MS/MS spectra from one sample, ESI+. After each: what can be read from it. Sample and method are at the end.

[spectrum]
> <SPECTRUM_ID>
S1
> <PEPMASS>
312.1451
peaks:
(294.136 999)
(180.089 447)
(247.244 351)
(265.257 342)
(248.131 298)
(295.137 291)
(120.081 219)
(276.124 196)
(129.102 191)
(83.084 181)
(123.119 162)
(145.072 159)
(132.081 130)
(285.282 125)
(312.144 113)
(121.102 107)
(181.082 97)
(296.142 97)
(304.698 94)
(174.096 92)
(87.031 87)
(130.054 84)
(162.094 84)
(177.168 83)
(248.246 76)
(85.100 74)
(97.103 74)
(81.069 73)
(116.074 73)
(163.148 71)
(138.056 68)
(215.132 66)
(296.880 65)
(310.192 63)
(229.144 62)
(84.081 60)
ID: Precursor loses H2O to 294.136, 2 H2O to 276.124, CH2O2 + H2O to 248.131, C6H12O6 to 132.081. Fragments with one fitting formula: 123.119 C9H15+, 97.103 C7H13+, 85.100 C6H13+, 84.081 C5H10N+. No formula scored well. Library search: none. Elutes at 111 s.

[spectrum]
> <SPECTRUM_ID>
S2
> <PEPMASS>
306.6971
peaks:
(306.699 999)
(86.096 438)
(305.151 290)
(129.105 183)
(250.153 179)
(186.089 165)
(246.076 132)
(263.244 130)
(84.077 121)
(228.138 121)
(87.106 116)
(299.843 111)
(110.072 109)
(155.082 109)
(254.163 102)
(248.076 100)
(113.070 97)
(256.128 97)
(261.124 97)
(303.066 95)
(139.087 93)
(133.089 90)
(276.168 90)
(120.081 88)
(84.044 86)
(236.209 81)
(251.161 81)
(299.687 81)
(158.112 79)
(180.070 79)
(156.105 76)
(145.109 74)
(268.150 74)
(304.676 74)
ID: Fragments with one fitting formula: 86.096 C5H12N+. Possible markers: 86.096 (leucine or isoleucine immonium). No formula scored well. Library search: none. Elutes at 123 s.

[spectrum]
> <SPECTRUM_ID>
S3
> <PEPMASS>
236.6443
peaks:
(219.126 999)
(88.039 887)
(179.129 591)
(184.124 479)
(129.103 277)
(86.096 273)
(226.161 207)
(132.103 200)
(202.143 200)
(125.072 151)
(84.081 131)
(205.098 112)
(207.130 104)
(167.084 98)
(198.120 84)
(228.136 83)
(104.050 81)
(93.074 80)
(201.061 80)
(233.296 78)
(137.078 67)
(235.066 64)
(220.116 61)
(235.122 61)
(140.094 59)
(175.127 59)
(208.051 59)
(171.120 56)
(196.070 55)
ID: No formula scored well. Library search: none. Elutes at 121 s.

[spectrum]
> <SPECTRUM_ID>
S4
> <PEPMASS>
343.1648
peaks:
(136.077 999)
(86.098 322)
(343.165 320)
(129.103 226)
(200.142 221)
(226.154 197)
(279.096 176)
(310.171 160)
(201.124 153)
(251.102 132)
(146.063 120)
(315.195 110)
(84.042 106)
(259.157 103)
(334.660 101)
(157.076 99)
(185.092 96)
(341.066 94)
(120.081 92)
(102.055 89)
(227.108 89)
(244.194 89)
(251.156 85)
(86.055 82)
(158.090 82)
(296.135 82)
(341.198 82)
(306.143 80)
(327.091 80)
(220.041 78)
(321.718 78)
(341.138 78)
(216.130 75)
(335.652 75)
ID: Fragments with one fitting formula: 102.055 C4H8NO2+, 86.098 C5H12N+. Possible markers: 86.098 (leucine or isoleucine immonium). No formula scored well. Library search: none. Elutes at 121 s.

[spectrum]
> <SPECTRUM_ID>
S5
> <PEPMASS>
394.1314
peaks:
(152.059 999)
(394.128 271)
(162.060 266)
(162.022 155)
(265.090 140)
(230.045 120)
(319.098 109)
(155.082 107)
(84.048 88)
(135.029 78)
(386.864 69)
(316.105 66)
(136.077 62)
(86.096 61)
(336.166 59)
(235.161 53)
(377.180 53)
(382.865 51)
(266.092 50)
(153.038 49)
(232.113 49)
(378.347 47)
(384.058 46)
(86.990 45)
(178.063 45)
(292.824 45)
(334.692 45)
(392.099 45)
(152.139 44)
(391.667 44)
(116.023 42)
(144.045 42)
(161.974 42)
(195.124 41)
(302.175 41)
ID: Precursor loses C2H5NO2 to 319.098, C5H7NO3 to 265.090. Fragments with one fitting formula: 86.096 C5H12N+. No formula scored well. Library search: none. Elutes at 103 s.

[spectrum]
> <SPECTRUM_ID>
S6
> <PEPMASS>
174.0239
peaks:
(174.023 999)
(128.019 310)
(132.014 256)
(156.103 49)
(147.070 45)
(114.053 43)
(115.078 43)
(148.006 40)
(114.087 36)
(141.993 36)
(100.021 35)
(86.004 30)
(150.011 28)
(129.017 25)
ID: Precursor loses C2H2O to 132.014, CH2O2 to 128.019. No formula scored well. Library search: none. Elutes at 116 s.

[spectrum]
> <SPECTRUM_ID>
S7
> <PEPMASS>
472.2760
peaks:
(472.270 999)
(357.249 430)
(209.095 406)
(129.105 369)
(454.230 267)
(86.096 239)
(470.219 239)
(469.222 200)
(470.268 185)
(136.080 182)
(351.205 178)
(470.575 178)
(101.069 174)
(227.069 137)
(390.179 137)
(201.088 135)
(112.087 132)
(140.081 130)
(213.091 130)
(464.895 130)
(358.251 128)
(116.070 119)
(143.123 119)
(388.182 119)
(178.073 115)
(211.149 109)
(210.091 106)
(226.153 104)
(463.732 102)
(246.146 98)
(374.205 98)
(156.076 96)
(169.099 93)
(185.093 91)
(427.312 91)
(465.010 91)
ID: Fragments with one fitting formula: 129.105 C6H13N2O+, 116.070 C5H10NO2+, 86.096 C5H12N+. Possible markers: 86.096 (leucine or isoleucine immonium). No formula scored well. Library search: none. Elutes at 121 s.

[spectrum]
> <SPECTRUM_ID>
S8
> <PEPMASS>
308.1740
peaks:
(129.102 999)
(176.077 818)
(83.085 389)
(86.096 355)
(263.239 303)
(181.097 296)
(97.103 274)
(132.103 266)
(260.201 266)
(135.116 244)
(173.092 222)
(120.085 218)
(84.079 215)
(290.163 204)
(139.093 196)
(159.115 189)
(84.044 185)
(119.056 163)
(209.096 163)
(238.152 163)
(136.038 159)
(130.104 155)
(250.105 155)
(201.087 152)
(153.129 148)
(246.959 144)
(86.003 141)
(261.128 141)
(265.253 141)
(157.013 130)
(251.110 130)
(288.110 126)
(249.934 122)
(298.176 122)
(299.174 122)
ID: Precursor loses H2O to 290.163. Fragments with one fitting formula: 97.103 C7H13+, 86.096 C5H12N+, 84.079 C5H10N+, 83.085 C6H11+. Possible markers: 86.096 (leucine or isoleucine immonium), 84.079 (lysine or pipecolate immonium). No formula scored well. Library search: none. Elutes at 117 s.

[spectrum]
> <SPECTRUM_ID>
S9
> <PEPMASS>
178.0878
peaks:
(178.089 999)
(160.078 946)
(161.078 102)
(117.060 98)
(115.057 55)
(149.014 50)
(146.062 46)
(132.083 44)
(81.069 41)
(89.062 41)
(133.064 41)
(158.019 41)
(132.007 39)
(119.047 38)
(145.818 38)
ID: [M+H]+ of C10H11NO2, probably 5-Hydroxytryptophol, OCCc1c[nH]c2ccc(O)cc12. Estimated probability 0.78. Elutes at 121 s.
Annotated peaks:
m/z 81.069 C6H9+ (loss of C4H3NO2)
m/z 115.057 C9H7+ (loss of CH5NO2)
m/z 132.083 C9H10N+ (loss of CH2O2)
m/z 133.064 C9H9O+ (loss of CH3NO)
m/z 146.062 C9H8NO+ (loss of CH4O)
m/z 160.078 C10H10NO+ (loss of H2O)
m/z 178.089 precursor
Ranked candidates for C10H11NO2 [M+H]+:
5-Hydroxytryptophol, OCCc1c[nH]c2ccc(O)cc12 (0.78)
none of these (0.22)

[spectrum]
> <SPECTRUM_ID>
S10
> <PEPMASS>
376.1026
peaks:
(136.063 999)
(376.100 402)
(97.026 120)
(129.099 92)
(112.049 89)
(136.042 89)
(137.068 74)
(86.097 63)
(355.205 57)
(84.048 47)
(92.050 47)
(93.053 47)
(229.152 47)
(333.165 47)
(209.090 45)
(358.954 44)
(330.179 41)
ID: Ion C12H19N5O7P+, likely [M+H]+ of C12H18N5O7P; structure open. This scan alone may not settle the call. Estimated probability 0.75. Elutes at 102 s.
Annotated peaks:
m/z 86.097 C5H12N+
m/z 92.050 C6H6N+
m/z 136.042 C7H6NO2+
m/z 376.100 precursor
Ranked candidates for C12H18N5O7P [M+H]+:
COC1C(O)C(CO)OC1(OP(C)(=O)O)n1cnc2c(N)ncnc21 (0.08)
COP(=O)(COC1(n2cnc3c(N)ncnc32)OCC(O)C1O)OC (0.06)
CCOP(=O)(O)OC1C(CO)OC(n2cnc3c(N)ncnc32)C1O (in silico) (0.04)
COP(=O)(O)COC1C(O)C(CO)OC1n1cnc2c(N)ncnc21 (0.03)
CCOP(=O)(O)OCC1OC(n2cnc3c(N)ncnc32)C(O)C1O (0.03)
none of these (0.76)

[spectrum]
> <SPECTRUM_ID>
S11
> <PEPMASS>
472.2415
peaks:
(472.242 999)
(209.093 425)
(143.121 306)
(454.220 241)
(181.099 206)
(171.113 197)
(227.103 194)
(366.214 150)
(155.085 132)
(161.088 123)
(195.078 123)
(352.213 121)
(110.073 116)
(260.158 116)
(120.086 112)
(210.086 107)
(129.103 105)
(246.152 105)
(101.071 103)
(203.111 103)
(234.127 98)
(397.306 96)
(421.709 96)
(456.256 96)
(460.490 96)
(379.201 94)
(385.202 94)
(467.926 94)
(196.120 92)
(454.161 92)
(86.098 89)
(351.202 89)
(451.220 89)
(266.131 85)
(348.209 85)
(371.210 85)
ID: Fragments with one fitting formula: 101.071 C4H9N2O+, 86.098 C5H12N+. Possible markers: 86.098 (leucine or isoleucine immonium). No formula scored well. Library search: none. Elutes at 126 s.

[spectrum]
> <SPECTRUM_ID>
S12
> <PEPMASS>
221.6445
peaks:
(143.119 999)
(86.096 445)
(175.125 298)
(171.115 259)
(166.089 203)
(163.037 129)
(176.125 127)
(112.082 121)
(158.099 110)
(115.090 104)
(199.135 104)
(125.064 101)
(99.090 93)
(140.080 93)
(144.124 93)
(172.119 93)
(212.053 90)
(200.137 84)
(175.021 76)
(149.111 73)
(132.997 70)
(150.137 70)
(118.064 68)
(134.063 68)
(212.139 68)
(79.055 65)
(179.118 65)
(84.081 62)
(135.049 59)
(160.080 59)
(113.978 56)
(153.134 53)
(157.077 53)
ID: No formula scored well. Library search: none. Elutes at 111 s.

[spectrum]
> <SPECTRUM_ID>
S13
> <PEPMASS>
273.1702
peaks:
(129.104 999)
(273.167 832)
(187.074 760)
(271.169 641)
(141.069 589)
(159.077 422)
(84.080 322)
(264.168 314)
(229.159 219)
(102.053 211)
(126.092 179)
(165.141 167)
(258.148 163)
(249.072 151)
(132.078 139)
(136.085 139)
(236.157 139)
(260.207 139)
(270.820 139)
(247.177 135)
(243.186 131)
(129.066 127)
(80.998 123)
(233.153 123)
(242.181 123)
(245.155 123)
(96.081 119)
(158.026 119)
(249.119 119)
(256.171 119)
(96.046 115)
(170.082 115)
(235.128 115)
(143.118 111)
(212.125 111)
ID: Fragments with one fitting formula: 165.141 C10H17N2+, 84.080 C5H10N+. Possible markers: 84.080 (lysine or pipecolate immonium). No formula scored well. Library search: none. Elutes at 130 s.

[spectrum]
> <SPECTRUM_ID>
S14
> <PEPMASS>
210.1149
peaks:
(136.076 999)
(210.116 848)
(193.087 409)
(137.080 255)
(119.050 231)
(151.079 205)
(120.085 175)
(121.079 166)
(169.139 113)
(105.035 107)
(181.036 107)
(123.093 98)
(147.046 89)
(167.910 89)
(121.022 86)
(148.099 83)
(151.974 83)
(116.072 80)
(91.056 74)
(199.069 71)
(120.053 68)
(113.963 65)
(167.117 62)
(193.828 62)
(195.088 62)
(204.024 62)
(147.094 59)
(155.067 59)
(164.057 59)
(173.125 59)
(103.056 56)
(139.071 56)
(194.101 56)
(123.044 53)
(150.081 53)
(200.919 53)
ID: Precursor loses C3H9NO2 to 119.050. Fragments with one fitting formula: 116.072 C5H10NO2+. Tentative formulas, best first: C11H16NO3+, score 0.19. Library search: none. Elutes at 123 s.

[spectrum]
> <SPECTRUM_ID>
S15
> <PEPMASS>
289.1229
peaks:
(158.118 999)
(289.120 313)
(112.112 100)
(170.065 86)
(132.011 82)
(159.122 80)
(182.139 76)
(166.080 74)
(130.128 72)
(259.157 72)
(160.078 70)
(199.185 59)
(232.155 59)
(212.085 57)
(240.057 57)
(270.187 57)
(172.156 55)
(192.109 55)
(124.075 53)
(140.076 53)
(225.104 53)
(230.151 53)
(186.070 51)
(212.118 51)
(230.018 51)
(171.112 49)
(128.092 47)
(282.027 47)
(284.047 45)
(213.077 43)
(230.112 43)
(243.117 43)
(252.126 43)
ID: Fragments with one fitting formula: 112.112 C7H14N+. Tentative formulas, best first: C12H21N2O4S+, score 0.35. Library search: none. Elutes at 125 s.

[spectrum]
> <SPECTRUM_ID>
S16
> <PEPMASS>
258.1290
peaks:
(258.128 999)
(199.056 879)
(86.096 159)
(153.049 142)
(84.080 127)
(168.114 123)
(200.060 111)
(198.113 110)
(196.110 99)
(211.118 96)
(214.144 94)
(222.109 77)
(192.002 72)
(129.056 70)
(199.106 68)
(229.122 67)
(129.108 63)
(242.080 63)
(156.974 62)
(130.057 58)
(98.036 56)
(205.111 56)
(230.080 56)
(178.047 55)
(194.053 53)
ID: Precursor loses C3H9N to 199.056. Fragments with one fitting formula: 86.096 C5H12N+, 84.080 C5H10N+. Possible markers: 86.096 (leucine or isoleucine immonium). No formula scored well. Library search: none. Elutes at 108 s.

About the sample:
Organism or sample type: Mus musculus
Acquired on: maXis
Sample metadata: method: reverse phase C18, ESI positive, maXis Impact HD; material: feces; antibiotics: none; health: CD8KO; extract: ethanol-water (9:1); treatment: normal chow diet; genotype: Cd8a knockout; strain: C57Bl/6; time: 11 months
Title: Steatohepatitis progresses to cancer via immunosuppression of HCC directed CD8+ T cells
